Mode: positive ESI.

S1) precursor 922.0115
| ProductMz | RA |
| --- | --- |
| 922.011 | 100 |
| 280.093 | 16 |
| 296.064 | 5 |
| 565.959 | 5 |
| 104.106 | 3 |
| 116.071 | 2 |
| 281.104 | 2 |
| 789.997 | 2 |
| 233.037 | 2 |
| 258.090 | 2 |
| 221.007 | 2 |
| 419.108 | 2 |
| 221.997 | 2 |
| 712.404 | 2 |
By mass alone: 116.071 C5H10NO2+, 104.106 C5H14NO+. Commonly read as 104.106 (choline), though other structures fit. Formula: undetermined. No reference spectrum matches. Observed at 0.6 min.

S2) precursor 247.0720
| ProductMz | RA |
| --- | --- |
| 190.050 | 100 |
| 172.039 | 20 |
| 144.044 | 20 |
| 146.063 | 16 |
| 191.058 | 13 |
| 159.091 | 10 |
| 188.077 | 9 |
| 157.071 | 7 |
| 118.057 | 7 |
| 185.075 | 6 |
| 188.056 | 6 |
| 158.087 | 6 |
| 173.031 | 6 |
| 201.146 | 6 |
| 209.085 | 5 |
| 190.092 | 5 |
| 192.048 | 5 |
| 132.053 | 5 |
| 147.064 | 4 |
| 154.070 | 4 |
Best ion formula, uncertain: C12H11N2O4+. This scan alone may not settle the call. Observed at 2.9 min.
Assigned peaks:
  190.050: C10H8NO3+ (C2H3NO lost)
  172.039: C10H6NO2+ (C2H5NO2 lost)
  159.091: C10H11N2+ (C2O4 lost)
  144.044: C9H6NO+ (C3H5NO3 lost)

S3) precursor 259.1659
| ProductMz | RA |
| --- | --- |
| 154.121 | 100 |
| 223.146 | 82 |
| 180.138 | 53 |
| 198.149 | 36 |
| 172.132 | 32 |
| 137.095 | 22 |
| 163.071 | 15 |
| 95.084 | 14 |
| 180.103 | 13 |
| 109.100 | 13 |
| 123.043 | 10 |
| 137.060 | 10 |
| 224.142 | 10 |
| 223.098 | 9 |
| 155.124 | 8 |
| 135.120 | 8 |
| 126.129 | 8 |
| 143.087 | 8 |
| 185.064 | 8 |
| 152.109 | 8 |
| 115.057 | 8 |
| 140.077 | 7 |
C12H23N2O4+; most likely C12H22N2O4 as [M+H]+. No structure assigned. Observed at 3.3 min.
Assigned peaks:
  223.146: C12H19N2O2+ (2 H2O lost)
  198.149: C11H20NO2+ (CH3NO2 lost)
  180.138: C11H18NO+ (CH5NO3 lost)
  180.103: C10H14NO2+ (C2H9NO2 lost)
  172.132: C9H18NO2+ (C3H5NO2 lost)
  163.071: C5H11N2O4+ (C7H12 lost)
  154.121: C9H16NO+ (C3H7NO3 lost)
  137.095: C9H13O+ (C3H10N2O3 lost)
  137.060: C8H9O2+ (C4H14N2O2 lost)
  123.043: C7H7O2+ (C5H16N2O2 lost)
  109.100: C8H13+ (C4H10N2O4 lost)
  95.084: C7H11+ (C5H12N2O4 lost)

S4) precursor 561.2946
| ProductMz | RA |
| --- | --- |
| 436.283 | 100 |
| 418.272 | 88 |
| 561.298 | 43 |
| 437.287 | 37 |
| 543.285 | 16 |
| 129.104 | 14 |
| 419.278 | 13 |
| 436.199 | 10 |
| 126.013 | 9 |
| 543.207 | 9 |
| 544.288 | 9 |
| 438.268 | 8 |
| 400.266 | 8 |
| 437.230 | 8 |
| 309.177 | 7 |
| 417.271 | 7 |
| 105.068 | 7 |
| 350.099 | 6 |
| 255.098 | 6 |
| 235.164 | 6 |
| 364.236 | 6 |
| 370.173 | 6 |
Losses from the precursor: H2O to 543.285. Formula candidates: C33H41N2O6+ 0.25. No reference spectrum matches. Observed at 3.4 min.

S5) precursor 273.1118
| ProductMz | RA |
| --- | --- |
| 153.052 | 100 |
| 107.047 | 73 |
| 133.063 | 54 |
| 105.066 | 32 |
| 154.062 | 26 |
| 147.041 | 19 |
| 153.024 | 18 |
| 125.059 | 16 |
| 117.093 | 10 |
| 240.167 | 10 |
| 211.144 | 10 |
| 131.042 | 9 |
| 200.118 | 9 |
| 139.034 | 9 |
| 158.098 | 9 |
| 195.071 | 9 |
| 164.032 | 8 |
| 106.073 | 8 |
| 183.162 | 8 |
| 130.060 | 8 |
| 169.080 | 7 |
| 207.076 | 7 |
C16H17O4+; most likely C16H16O4 as [M+H]+. No structure assigned. Observed at 3.5 min.
Assigned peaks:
  153.052: C8H9O3+ (C8H8O lost)
  133.063: C9H9O+ (C7H8O3 lost)
  125.059: C7H9O2+ (C9H8O2 lost)
  107.047: C7H7O+ (C9H10O3 lost)
Chance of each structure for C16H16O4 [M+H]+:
  3-(4-hydroxyphenyl)-8-methoxy-3,4-dihydro-2H-chromen-7-ol, COc1c(O)ccc2c1OCC(c1ccc(O)cc1)C2: 23%
  2-(2-hydroxyphenyl)-5-methoxy-3,4-dihydro-2H-chromen-7-ol, COc1cc(O)cc2c1CCC(c1ccccc1O)O2: 6%
  6-O-Methylequol, COc1cc2c(cc1O)OCC(c1ccc(O)cc1)C2: 5%
  2-(4-hydroxyphenyl)-5-methoxy-3,4-dihydro-2H-chromen-7-ol, COc1cc(O)cc2c1CCC(c1ccc(O)cc1)O2: 4%
  other: 62%

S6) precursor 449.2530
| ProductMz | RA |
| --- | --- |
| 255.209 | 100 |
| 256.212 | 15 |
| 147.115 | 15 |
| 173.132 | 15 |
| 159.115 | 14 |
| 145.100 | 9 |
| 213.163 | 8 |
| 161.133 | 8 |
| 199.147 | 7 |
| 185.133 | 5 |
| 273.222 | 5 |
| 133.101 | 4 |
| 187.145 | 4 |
Likely Androsterone glucuronide, CC12CCC3C(CCC4CC(OC5OC(C(=O)O)C(O)C(O)C5O)CCC43C)C1CCC2=O or a close isomer (C25H38O8, [M+H-H2O]+). Observed at 3.6 min.
Assigned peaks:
  273.222: C19H29O+ (C6H8O6 lost)
  255.209: C19H27+ (C6H10O7 lost)
  213.163: C16H21+
  199.147: C15H19+
  187.145: C14H19+
  185.133: C14H17+
  173.132: C13H17+
  161.133: C12H17+
  159.115: C12H15+
  147.115: C11H15+
  145.100: C11H13+
  133.101: C10H13+
Chance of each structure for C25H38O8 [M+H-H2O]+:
  Androsterone glucuronide, CC12CCC3C(CCC4CC(OC5OC(C(=O)O)C(O)C(O)C5O)CCC43C)C1CCC2=O: 43%
  CC12CCC3C(CCC4CC(OC(=O)C(O)C(O)C(O)C(O)C=O)CCC43C)C1CCC2=O: 5%
  5alpha-dihydrotestosterone 17-O-(beta-glucuronate), CC12CCC(=O)CC1CCC1C2CCC2(C)C(OC3OC(C(=O)O)C(O)C(O)C3O)CCC12: 5%
  other: 47%

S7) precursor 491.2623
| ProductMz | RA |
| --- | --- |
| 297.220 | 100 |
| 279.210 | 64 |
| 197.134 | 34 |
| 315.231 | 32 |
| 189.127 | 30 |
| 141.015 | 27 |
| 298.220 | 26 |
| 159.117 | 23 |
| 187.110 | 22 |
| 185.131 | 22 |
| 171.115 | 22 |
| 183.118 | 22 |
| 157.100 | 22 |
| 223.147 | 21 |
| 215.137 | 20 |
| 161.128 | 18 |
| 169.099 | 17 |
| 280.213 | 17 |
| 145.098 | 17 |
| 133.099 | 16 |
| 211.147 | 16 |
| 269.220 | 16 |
Best ion formula, uncertain: C27H39O8+. This scan alone may not settle the call. Observed at 3.7 min.
Assigned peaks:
  315.231: C21H31O2+ (C6H8O6 lost)
  297.220: C21H29O+ (C6H10O7 lost)
  279.210: C21H27+
  223.147: C17H19+
  211.147: C16H19+
  189.127: C13H17O+
  187.110: C13H15O+
  185.131: C14H17+
  183.118: C14H15+
  171.115: C13H15+
  169.099: C13H13+
  159.117: C12H15+
  157.100: C12H13+
  133.099: C10H13+

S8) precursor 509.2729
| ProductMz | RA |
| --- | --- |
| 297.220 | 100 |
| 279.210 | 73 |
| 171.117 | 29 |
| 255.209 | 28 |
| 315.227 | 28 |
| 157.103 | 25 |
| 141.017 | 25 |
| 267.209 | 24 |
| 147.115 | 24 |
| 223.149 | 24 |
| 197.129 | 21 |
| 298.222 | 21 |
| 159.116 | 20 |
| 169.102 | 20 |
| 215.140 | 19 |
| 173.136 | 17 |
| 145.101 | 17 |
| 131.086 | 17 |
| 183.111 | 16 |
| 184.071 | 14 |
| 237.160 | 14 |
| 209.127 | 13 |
Best ion formula, uncertain: C27H41O9+. This ion alone may not settle the call. Observed at 3.7 min.
Assigned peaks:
  315.227: C21H31O2+ (C6H10O7 lost)
  297.220: C21H29O+
  279.210: C21H27+
  267.209: C20H27+
  255.209: C19H27+
  237.160: C18H21+
  223.149: C17H19+
  215.140: C15H19O+
  197.129: C15H17+
  171.117: C13H15+
  169.102: C13H13+
  159.116: C12H15+
  147.115: C11H15+
  145.101: C11H13+
  141.017: C6H5O4+
  131.086: C10H11+

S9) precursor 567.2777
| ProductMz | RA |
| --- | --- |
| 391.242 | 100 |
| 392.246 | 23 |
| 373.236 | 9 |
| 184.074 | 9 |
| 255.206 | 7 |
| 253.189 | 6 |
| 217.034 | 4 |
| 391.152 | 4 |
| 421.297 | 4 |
Best ion formula, uncertain: C27H44NaO11+. Observed at 3.7 min.
Assigned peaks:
  421.297: C25H41O5+ (C2H3NaO6 lost)
  391.242: C21H36NaO5+ (C6H8O6 lost)
  391.152: C15H28NaO10+ (C12H16O lost)
  217.034: C8H9O7+

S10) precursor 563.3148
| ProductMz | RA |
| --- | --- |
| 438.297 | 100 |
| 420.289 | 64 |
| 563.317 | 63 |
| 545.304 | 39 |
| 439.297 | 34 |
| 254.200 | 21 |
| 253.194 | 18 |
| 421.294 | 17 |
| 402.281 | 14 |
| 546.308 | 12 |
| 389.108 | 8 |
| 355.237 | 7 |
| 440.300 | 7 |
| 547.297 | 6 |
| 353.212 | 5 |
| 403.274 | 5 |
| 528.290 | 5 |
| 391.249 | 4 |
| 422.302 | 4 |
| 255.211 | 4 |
Losses from the precursor: H2O to 545.304. Formula candidates: C26H47N2O11+ 0.27. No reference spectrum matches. Observed at 3.7 min.

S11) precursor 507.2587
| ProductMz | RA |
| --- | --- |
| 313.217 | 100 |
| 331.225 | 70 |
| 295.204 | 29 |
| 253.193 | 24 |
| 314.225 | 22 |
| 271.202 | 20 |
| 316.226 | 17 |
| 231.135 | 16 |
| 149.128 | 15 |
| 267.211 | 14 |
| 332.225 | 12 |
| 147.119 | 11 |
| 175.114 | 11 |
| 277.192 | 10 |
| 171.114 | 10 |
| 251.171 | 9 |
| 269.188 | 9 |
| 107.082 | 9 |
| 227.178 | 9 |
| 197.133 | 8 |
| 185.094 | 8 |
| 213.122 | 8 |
Best ion formula, uncertain: C27H39O9+. Observed at 3.7 min.
Assigned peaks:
  331.225: C21H31O3+ (C6H8O6 lost)
  313.217: C21H29O2+ (C6H10O7 lost)
  295.204: C21H27O+
  277.192: C21H25+
  271.202: C19H27O+
  269.188: C19H25O+
  267.211: C20H27+
  253.193: C19H25+
  231.135: C15H19O2+
  227.178: C17H23+
  197.133: C15H17+
  185.094: C13H13O+
  171.114: C13H15+

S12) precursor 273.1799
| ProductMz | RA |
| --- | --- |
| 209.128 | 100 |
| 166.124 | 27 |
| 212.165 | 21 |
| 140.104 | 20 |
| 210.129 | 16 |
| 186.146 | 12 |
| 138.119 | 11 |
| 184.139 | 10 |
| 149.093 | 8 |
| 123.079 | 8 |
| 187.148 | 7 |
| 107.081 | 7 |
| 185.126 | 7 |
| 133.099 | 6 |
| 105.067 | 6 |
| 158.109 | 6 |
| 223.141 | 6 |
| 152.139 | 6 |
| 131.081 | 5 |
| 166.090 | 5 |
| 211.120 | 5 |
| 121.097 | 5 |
Formula candidates: C13H25N2O4+ 0.14. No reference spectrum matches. Observed at 3.8 min.

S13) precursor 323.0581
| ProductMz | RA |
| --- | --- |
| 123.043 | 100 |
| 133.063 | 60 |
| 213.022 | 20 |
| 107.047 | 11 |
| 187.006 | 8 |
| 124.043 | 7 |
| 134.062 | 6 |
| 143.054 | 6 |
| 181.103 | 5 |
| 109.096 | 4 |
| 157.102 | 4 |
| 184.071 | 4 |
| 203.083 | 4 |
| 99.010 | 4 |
C15H15O6S+; most likely C15H14O6S as [M+H]+. No structure assigned. Observed at 3.8 min.
Assigned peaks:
  213.022: C9H9O4S+ (C6H6O2 lost)
  187.006: C7H7O4S+ (C8H8O2 lost)
  157.102: C12H13+ (C3H2O6S lost)
  133.063: C9H9O+ (C6H6O5S lost)
  123.043: C7H7O2+
  107.047: C7H7O+
Chance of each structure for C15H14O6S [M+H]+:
  O=S(=O)(O)Oc1ccc(C2COc3cc(O)ccc3C2)cc1: 23%
  other: 77%

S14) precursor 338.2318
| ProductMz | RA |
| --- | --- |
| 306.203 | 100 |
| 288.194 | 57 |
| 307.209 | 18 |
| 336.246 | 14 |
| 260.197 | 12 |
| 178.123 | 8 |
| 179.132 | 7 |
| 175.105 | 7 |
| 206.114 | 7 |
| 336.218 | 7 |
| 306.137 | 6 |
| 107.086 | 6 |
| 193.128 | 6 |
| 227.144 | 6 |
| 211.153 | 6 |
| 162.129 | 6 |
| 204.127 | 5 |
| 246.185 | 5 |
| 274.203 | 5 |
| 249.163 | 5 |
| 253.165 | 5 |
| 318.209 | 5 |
Best ion formula, uncertain: C19H32NO4+. Observed at 4.3 min.
Assigned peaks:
  306.203: C18H28NO3+ (CH4O lost)
  288.194: C18H26NO2+ (CH6O2 lost)
  274.203: C14H28NO4+ (C5H4 lost)
  249.163: C19H21+ (H11NO4 lost)
  246.185: C16H24NO+ (C3H8O3 lost)
  227.144: C16H19O+ (C3H13NO3 lost)
  206.114: C12H16NO2+ (C7H16O2 lost)
  178.123: C11H16NO+ (C8H16O3 lost)
  107.086: C8H11+

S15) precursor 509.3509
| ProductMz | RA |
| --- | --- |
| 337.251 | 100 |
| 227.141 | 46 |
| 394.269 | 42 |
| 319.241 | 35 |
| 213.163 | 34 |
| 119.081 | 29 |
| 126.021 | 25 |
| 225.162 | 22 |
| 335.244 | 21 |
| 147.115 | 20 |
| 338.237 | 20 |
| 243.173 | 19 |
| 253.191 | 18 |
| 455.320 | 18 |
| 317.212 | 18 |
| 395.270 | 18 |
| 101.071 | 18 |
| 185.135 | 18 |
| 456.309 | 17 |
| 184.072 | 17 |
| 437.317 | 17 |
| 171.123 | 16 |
Losses from the precursor: 3 H2O to 455.320. By mass alone: 101.071 C4H9N2O+. Formula: undetermined. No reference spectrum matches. Observed at 4.4 min.

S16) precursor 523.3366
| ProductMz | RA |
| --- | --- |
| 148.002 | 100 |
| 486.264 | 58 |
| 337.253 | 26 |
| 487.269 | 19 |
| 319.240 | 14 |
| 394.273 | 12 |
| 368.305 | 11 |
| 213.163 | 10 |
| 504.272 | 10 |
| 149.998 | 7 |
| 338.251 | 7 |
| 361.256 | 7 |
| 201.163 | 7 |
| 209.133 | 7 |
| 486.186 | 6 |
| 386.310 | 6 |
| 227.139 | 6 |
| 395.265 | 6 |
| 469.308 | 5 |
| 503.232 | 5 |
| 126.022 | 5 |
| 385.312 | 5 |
Best ion formula, uncertain: C28H47N2O7+. Observed at 4.4 min.
Assigned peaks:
  469.308: C28H41N2O4+ (3 H2O lost)
  394.273: C26H36NO2+ (C2H11NO5 lost)
  385.312: C26H41O2+ (C2H6N2O5 lost)
  361.256: C19H37O6+ (C9H10N2O lost)
  338.251: C16H36NO6+ (C12H11NO lost)
  319.240: C19H31N2O2+
  213.163: C16H21+
  209.133: C16H17+
  201.163: C15H21+

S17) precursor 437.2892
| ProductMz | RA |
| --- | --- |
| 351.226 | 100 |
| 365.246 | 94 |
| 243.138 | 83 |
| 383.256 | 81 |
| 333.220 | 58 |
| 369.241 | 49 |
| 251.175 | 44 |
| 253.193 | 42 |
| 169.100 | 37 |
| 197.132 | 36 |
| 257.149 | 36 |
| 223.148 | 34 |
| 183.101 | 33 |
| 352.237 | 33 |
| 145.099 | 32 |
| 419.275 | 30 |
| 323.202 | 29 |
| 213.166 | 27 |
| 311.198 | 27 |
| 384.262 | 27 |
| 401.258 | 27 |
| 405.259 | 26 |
Best ion formula, uncertain: C25H41O6+. Observed at 4.6 min.
Assigned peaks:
  419.275: C25H39O5+ (H2O lost)
  405.259: C24H37O5+ (CH4O lost)
  383.256: C25H35O3+ (3 H2O lost)
  369.241: C24H33O3+ (CH8O3 lost)
  365.246: C25H33O2+ (H8O4 lost)
  351.226: C24H31O2+ (CH10O4 lost)
  333.220: C24H29O+ (CH12O5 lost)
  323.202: C22H27O2+ (C3H14O4 lost)
  223.148: C17H19+
  197.132: C15H17+
  183.101: C10H15O3+
  169.100: C13H13+
  145.099: C11H13+

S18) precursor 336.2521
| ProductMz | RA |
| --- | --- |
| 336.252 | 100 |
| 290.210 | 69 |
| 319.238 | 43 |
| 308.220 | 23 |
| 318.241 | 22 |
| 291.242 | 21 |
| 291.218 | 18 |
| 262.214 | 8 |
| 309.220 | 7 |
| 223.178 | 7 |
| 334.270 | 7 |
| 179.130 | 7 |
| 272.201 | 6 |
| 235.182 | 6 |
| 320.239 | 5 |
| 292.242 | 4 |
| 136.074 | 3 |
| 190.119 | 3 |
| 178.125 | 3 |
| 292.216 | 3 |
Losses from the precursor: H2O to 318.241, C2H4 to 308.220, C2H6O to 290.210. Formula: undetermined. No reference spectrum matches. Observed at 4.7 min.

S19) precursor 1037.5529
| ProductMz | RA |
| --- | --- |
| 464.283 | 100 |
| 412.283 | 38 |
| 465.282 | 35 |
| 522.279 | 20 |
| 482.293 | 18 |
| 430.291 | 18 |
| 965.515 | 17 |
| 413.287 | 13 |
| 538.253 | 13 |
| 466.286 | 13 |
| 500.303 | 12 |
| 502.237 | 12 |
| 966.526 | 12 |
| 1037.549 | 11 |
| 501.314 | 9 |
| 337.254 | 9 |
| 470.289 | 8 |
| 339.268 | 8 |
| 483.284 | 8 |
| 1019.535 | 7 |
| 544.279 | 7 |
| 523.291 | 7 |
Best ion formula, uncertain: C52H90KN2O12S2+. This ion alone may not settle the call. Observed at 4.8 min.
Assigned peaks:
  1037.549: C52H90KN2O12S2+ (precursor)
  1019.535: C52H88KN2O11S2+ (H2O lost)

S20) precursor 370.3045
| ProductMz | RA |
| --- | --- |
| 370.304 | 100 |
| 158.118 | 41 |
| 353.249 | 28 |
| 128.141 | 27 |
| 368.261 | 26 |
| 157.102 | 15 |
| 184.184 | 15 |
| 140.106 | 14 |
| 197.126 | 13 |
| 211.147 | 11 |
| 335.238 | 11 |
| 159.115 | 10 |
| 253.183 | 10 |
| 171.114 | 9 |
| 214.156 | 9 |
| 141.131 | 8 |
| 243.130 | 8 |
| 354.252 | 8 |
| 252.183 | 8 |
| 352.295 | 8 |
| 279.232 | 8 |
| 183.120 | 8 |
Losses from the precursor: H2O to 352.295. Formula: undetermined. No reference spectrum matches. Observed at 4.8 min.

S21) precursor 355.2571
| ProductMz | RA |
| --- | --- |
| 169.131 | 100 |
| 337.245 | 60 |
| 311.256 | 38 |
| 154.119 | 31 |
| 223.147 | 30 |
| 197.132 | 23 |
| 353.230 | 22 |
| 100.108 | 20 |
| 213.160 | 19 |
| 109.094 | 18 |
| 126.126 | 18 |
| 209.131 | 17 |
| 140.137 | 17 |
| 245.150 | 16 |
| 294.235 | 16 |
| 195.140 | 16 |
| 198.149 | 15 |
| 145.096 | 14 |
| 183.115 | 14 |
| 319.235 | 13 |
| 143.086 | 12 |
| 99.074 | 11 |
Losses from the precursor: H2O to 337.245, 2 H2O to 319.235. Formula candidates: C19H35N2O4+ 0.86. If right, neutral C19H34N2O4, [M+H]+. Under C19H35N2O4+: assigned ions: 337.245 C19H33N2O3+, 319.235 C19H31N2O2+, 223.147 C17H19+, 213.160 C11H21N2O2+, 209.131 C16H17+, 198.149 C11H20NO2+, 183.115 C14H15+, 169.131 C9H17N2O+, 145.096 C6H13N2O2+, 143.086 C11H11+, 126.126 C8H16N+. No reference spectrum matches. Observed at 4.9 min.

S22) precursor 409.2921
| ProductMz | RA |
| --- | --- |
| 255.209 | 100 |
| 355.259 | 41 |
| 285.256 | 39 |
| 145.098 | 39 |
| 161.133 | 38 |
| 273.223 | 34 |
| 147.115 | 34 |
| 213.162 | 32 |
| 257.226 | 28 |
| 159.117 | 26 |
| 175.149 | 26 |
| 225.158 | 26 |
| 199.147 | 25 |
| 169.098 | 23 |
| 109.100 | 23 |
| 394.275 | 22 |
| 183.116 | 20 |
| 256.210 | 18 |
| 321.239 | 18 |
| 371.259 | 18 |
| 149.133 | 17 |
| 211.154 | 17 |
Best ion formula, uncertain: C24H41O5+. Likely class: Steroids and steroid derivatives. Observed at 4.9 min.
Assigned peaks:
  355.259: C24H35O2+ (3 H2O lost)
  321.239: C20H33O3+ (C4H8O2 lost)
  285.256: C21H33+ (C3H8O5 lost)
  273.223: C19H29O+ (C5H12O4 lost)
  257.226: C19H29+ (C5H12O5 lost)
  213.162: C16H21+ (C8H20O5 lost)
  199.147: C15H19+
  183.116: C14H15+
  175.149: C13H19+
  161.133: C12H17+
  159.117: C12H15+
  149.133: C11H17+
  147.115: C11H15+
  109.100: C8H13+

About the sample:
Source given for the study: animalia
MS platform: maXis
Preparation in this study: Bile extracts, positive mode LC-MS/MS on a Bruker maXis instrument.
Method: positive mode LC-MS/MS, maXis
Material: bile
Dataset: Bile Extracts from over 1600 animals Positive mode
